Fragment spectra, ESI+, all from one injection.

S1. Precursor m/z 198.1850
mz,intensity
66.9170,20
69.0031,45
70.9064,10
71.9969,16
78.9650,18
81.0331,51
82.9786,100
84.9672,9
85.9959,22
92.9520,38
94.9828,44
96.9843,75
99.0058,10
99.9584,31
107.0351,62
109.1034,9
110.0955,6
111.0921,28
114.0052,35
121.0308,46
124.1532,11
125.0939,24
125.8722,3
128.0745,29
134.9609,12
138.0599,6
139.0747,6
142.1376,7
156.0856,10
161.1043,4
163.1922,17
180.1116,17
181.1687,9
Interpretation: Best ion formula, uncertain: C12H24NO+. Some main peaks are unassigned, so the spectrum may be mixed. The spectrum may be mixed. tR 4766 s. Collision energy 35.

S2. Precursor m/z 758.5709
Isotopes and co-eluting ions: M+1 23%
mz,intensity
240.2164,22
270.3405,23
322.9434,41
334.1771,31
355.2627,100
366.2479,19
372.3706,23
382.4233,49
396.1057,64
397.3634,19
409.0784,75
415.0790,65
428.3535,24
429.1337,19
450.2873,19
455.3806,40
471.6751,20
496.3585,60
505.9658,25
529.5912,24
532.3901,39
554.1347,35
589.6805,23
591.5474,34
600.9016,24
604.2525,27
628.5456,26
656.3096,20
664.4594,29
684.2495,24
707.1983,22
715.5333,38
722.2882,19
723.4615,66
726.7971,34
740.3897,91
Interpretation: Best ion formula, uncertain: C42H81NO8P+. This scan alone may not settle the call. Some main peaks are unassigned, so the spectrum may be mixed. tR 4775 s. Collision energy 35.

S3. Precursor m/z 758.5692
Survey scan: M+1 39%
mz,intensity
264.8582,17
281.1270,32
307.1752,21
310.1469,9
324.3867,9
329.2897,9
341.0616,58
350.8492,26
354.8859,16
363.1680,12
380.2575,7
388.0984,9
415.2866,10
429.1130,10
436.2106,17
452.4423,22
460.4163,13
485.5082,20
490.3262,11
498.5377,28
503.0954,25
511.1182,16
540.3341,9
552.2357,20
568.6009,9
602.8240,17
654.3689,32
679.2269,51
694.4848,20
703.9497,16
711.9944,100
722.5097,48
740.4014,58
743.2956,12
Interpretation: Best ion formula, uncertain: C42H81NO8P+. Some main peaks are unassigned, so the spectrum may be mixed. tR 4776 s. Collision energy 35.

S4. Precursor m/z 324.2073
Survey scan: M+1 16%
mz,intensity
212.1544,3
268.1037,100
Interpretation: Best ion formula, uncertain: C20H26N3O+. This scan alone may not settle the call. Some main peaks are unassigned, so the spectrum may be mixed. tR 4791 s. Collision energy 35.

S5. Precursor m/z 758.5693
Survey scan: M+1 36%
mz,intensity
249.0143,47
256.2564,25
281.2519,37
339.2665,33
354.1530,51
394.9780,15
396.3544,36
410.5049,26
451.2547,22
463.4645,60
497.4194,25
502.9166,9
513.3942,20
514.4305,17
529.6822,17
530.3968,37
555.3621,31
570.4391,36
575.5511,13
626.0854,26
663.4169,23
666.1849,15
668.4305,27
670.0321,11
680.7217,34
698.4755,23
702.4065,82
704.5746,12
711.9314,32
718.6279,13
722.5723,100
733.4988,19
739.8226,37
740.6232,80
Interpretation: Best ion formula, uncertain: C42H81NO8P+. This scan alone may not settle the call. Some main peaks are unassigned, so the spectrum may be mixed. tR 4802 s. Collision energy 35.

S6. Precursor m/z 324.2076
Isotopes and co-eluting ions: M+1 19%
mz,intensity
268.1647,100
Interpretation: Best ion formula, uncertain: C20H26N3O+. This scan alone may not settle the call. Some main peaks are unassigned, so the spectrum may be mixed. tR 4816 s. Collision energy 35.

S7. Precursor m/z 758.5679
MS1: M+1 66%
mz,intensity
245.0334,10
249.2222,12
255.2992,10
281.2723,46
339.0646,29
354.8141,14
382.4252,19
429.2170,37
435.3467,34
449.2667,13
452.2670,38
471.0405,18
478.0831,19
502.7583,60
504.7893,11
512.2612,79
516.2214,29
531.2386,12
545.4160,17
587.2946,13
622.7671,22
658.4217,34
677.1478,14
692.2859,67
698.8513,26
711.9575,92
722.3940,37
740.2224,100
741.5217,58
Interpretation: Best ion formula, uncertain: C42H81NO8P+. Some main peaks are unassigned, so the spectrum may be mixed. tR 4817 s. Collision energy 35.

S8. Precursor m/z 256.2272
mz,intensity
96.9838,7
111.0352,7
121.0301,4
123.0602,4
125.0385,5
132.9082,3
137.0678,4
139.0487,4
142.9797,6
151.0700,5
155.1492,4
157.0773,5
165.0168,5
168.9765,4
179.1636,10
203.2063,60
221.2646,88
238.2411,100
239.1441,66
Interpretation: Best ion formula, uncertain: C15H30NO2+. Some main peaks are unassigned, so the spectrum may be mixed. tR 4828 s. Collision energy 35.

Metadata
MS platform: LTQ-FT (Thermo Fisher Scientific)
Sample: blank or medium control
Study: LC-MS analysis of parsley
Accession: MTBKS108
